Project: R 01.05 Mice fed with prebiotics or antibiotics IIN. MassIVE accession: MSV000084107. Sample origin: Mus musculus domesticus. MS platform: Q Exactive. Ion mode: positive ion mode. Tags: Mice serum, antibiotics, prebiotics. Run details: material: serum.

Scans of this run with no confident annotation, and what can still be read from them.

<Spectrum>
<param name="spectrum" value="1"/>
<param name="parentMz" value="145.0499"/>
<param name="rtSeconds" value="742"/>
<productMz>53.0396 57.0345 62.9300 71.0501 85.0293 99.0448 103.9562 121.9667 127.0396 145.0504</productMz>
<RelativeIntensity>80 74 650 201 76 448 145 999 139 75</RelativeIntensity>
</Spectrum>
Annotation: Ion formula C6H9O4+; adduct and structure open. Some main peaks are unassigned, so the spectrum may be mixed.

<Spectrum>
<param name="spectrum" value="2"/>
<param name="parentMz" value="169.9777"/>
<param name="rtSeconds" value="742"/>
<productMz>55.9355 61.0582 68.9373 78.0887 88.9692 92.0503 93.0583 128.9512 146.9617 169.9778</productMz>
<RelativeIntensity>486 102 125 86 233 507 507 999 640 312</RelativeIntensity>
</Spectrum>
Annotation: Likely inorganic or metal-containing ion.

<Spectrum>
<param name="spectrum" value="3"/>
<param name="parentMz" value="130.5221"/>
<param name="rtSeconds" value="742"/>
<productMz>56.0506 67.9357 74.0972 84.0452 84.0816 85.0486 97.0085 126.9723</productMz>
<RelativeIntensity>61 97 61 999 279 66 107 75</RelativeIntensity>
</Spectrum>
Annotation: No formula scored well. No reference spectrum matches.

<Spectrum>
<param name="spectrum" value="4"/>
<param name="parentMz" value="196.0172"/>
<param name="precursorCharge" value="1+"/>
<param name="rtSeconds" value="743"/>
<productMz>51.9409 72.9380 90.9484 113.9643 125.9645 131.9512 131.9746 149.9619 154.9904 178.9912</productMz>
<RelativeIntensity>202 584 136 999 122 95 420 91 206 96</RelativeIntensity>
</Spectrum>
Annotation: Likely inorganic or metal-containing ion.

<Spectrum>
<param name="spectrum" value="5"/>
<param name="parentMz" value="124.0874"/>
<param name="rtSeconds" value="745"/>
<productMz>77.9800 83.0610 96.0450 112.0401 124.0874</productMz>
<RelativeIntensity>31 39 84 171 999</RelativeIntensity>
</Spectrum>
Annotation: Ion formula C6H10N3+; adduct and structure open. This scan alone may not settle the call.

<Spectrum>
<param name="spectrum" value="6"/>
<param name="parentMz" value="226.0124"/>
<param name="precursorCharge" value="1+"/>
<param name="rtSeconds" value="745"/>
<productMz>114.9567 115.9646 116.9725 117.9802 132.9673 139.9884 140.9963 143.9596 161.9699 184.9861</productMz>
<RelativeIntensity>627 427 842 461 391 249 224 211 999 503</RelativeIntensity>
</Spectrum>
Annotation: Likely inorganic or metal-containing ion.

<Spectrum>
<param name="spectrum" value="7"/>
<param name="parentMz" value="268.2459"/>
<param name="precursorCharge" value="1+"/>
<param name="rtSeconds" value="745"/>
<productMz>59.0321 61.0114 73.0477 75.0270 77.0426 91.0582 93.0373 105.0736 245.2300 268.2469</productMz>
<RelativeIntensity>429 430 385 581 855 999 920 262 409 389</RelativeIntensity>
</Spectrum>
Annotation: No formula scored well. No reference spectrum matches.

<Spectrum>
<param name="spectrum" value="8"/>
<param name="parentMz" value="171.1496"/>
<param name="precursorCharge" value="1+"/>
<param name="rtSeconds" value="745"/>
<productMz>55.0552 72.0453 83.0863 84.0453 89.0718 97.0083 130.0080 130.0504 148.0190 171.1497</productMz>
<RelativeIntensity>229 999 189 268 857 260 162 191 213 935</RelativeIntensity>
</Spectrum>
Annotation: C9H19N2O+; most likely C9H18N2O as [M+H]+. No structure assigned.
Assigned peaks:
55.0552 C4H7+
72.0453 C3H6NO+
83.0863 C6H11+
84.0453 C4H6NO+
89.0718 C3H9N2O+
171.1497 C9H19N2O+ (precursor)
Chance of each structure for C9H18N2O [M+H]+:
3-Cyclohexyl-1,1-dimethylurea, CN(C)C(=O)NC1CCCCC1 (44%)
something else (56%)

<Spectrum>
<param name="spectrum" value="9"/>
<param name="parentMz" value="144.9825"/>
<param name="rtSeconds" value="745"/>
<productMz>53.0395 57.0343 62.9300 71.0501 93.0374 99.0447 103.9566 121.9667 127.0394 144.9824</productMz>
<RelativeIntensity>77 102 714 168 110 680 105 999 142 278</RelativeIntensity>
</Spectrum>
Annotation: Likely inorganic or metal-containing ion. This scan alone may not settle the call.

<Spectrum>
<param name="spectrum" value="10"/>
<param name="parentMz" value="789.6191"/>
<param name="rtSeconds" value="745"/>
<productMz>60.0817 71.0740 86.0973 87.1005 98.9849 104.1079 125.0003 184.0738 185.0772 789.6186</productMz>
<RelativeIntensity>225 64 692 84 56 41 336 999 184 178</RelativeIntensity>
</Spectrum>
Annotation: Low-mass fragments fit 86.0973 C5H12N+, 60.0817 C3H10N+. No formula scored well. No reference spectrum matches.

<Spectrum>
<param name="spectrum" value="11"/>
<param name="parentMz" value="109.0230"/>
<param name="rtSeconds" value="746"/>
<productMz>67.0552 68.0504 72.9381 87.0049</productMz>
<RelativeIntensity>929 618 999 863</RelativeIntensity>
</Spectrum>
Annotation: Likely inorganic or metal-containing ion. This scan alone may not settle the call.

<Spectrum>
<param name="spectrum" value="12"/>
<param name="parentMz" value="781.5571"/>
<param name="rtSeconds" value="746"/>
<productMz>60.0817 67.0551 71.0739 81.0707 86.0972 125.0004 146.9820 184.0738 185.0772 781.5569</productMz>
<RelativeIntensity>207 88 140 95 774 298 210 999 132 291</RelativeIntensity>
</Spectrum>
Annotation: Low-mass fragments fit 86.0972 C5H12N+, 81.0707 C6H9+, 67.0551 C5H7+, 60.0817 C3H10N+. No formula scored well. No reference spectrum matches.

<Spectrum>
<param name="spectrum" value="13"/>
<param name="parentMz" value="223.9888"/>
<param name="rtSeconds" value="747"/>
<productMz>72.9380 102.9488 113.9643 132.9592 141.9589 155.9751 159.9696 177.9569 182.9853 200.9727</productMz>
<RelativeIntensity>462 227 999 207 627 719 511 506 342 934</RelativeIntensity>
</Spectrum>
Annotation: Likely inorganic or metal-containing ion.

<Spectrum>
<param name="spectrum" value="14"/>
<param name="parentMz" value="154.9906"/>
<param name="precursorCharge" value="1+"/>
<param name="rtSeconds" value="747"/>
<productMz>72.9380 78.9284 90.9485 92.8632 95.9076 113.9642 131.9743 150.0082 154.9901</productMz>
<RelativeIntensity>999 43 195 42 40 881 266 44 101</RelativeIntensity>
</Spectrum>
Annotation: Likely inorganic or metal-containing ion.

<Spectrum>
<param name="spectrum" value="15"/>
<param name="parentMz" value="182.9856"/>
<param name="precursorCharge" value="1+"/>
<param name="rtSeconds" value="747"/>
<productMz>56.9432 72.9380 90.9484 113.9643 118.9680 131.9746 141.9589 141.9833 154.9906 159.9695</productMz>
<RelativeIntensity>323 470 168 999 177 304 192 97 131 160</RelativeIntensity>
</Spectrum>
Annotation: Likely inorganic or metal-containing ion.
